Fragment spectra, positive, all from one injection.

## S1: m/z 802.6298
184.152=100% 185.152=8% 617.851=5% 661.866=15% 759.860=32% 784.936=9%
Ion formula probably C45H89NO8P+. Some main peaks are unassigned, so the spectrum may be mixed. Retention time: 60.1 min.

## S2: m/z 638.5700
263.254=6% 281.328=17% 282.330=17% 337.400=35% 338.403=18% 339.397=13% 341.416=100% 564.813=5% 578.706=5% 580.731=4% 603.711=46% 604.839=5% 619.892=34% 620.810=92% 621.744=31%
The ion is C39H76NO5+. A better scan would help confirm this. Retention time: 63.0 min.

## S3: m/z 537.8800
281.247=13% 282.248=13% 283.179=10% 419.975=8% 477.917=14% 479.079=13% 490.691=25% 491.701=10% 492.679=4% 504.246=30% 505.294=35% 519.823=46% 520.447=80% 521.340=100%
Likely inorganic or metal-containing ion. A better scan would help confirm this. Retention time: 44.9 min.

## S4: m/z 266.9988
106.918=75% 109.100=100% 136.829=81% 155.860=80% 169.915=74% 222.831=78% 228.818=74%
Likely inorganic or metal-containing ion. Retention time: 56.2 min.

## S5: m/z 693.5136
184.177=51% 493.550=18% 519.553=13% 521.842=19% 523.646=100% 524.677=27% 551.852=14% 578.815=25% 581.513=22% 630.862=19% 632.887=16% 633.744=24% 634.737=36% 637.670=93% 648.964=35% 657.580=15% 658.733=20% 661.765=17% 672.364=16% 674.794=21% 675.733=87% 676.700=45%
Likely inorganic or metal-containing ion. Retention time: 47.8 min.

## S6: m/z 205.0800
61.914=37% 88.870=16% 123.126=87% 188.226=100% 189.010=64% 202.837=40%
Ion formula probably C6H10N6NaO+. Some main peaks are unassigned, so the spectrum may be mixed. Retention time: 48.5 min.

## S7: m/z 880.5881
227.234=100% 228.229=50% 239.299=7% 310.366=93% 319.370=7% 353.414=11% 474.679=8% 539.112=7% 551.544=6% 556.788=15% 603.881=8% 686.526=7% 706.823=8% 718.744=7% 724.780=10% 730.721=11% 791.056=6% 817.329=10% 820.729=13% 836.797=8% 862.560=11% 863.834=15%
Ion formula probably C45H87NO13P+. Some main peaks are unassigned, so the spectrum may be mixed. Retention time: 52.0 min.

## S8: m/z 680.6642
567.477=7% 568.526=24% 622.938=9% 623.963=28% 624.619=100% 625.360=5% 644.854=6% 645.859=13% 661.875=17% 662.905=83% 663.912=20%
Likely inorganic or metal-containing ion. Retention time: 63.1 min.

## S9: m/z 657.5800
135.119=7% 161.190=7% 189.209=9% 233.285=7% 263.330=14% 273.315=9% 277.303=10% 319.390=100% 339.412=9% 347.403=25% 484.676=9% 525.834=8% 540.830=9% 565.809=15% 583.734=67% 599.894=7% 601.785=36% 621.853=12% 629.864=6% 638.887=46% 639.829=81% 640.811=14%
The ion is C43H77O4+. A better scan would help confirm this. Retention time: 60.6 min.

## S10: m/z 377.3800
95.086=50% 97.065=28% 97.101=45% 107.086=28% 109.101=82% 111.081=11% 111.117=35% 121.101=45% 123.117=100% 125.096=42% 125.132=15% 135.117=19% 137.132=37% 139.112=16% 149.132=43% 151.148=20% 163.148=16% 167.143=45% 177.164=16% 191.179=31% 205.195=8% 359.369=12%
Losses from the precursor: H2O to 359.369. Small ions: 163.148 C12H19+, 151.148 C11H19+, 149.132 C11H17+, 137.132 C10H17+, 135.117 C10H15+, 125.132 C9H17+, 123.117 C9H15+, 121.101 C9H13+, 111.117 C8H15+, 109.101 C8H13+, 107.086 C8H11+, 97.101 C7H13+, 95.086 C7H11+. Retention time: 48.4 min.

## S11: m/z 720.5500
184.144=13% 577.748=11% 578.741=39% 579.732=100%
The ion is C39H79NO8P+. A better scan would help confirm this. Some main peaks are unassigned, so the spectrum may be mixed. Retention time: 56.7 min.

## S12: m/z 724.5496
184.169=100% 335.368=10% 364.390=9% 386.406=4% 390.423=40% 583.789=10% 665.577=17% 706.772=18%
Tentative formulas, best first: C45H74NO6+ 0.29. Retention time: 44.9 min.

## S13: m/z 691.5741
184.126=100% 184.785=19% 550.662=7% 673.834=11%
Tentative formulas, best first: C38H80N2O6P+ 0.10. Retention time: 51.0 min.

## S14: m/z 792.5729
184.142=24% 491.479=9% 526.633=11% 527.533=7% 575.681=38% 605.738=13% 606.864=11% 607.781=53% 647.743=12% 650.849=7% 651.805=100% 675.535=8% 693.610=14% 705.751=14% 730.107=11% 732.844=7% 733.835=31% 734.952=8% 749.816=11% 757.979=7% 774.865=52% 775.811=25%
Ion formula probably C42H83NO10P+. Some main peaks are unassigned, so the spectrum may be mixed. Retention time: 48.7 min.

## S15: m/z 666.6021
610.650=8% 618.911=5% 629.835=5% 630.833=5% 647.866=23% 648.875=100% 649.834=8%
Ion formula probably C41H80NO5+. A better scan would help confirm this. Retention time: 62.1 min.

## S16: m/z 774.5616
184.075=100% [C12H10NO+] 184.926=4% 589.704=4% 633.756=12% 715.682=5% 756.715=47% 757.762=5%
Ion C42H81NO9P+, likely [M+H]+ of C42H80NO9P; structure open. Retention time: 43.5 min.

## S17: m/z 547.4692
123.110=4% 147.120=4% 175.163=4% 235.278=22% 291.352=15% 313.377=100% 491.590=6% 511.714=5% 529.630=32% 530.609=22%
The ion is C35H63O4+. A better scan would help confirm this. Some main peaks are unassigned, so the spectrum may be mixed. Retention time: 43.3 min.

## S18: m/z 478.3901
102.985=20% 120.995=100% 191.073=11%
Tentative formulas, best first: C26H56NO4S+ 0.21. Retention time: 48.0 min.

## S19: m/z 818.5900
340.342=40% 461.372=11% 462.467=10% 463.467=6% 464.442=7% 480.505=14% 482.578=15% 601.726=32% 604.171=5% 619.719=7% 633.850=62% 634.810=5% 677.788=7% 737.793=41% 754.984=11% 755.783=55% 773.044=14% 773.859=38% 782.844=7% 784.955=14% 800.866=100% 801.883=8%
Ion formula probably C44H85NO10P+. A better scan would help confirm this. Some main peaks are unassigned, so the spectrum may be mixed. Retention time: 45.7 min.

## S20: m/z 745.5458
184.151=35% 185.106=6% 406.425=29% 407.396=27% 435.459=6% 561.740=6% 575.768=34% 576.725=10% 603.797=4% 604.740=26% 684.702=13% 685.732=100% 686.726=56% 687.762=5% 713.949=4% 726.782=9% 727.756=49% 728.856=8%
Ion formula probably C40H78N2O8P+. A better scan would help confirm this. Some main peaks are unassigned, so the spectrum may be mixed. Retention time: 49.4 min.

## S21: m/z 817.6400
184.112=100% [C13H14N+] 185.140=38% 186.136=28% 631.720=4% 632.783=44%
Ion formula probably C45H90N2O8P+. Retention time: 59.9 min.

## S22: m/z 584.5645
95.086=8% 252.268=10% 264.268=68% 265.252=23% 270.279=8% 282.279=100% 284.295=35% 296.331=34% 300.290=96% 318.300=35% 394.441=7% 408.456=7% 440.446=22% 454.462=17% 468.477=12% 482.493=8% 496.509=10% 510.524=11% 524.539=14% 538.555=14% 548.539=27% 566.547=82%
Small ions: 95.086 C7H11+. Retention time: 57.9 min.

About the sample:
Source: Homo sapiens
Acquired on: LTQ Orbitrap Velos
Study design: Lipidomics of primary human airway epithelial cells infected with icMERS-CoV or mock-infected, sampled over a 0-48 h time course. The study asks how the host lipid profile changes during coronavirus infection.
Sample metadata: time: 0 h; material: primary human airway epithelial cells; method: lipidomics LC-MS/MS positive mode, HSS T3 column, LTQ Orbitrap Velos; treatment: mock infection
Dataset: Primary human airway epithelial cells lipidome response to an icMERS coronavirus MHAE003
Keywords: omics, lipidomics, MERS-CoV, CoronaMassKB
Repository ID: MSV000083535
